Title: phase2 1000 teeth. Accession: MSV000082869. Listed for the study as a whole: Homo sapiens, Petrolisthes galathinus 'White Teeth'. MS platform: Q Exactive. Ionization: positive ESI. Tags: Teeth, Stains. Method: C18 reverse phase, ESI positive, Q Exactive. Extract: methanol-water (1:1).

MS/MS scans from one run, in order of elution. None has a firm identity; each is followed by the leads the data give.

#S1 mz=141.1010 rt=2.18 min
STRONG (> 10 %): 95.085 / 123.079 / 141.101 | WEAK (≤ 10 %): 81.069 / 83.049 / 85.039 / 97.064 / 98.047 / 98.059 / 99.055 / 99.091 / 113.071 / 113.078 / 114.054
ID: Mass differences fit C3H6 to 99.055, C4H8 to 85.039. Fragments with one fitting formula: 113.071 C5H9N2O+, 99.091 C5H11N2+, 99.055 C4H7N2O+, 98.059 C5H8NO+, 97.064 C6H9O+, 95.085 C7H11+, 85.039 C3H5N2O+, 83.049 C5H7O+, 81.069 C6H9+. Formula: undetermined. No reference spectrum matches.

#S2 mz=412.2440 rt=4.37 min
STRONG (> 10 %): 232.131 [C14H18NO2+] / 246.146 [C15H20NO2+] / 247.155 [C15H21NO2+•] / 248.162 [C15H22NO2+] | WEAK (≤ 10 %): 141.993 / 202.888 / 394.202
ID: C25H34NO4+; most likely C25H33NO4 as [M+H]+. No structure assigned. Estimated probability 0.74.
Possible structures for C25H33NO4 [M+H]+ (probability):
- Etorphine, CCCC(C)(O)C1CC23C=CC1(OC)C1Oc4c(O)ccc5c4C12CCN(C)C3C5 0.18
- something else 0.82

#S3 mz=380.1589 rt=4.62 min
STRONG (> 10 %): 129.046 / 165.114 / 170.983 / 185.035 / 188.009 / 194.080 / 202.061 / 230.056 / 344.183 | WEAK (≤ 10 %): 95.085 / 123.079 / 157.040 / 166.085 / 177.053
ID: Mass differences fit HCl to 344.183. Candidate ion formulas, none certain: C19H27NO5P+ (93% of fragment height); C20H27ClNO4+ (100% of fragment height). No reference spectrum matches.
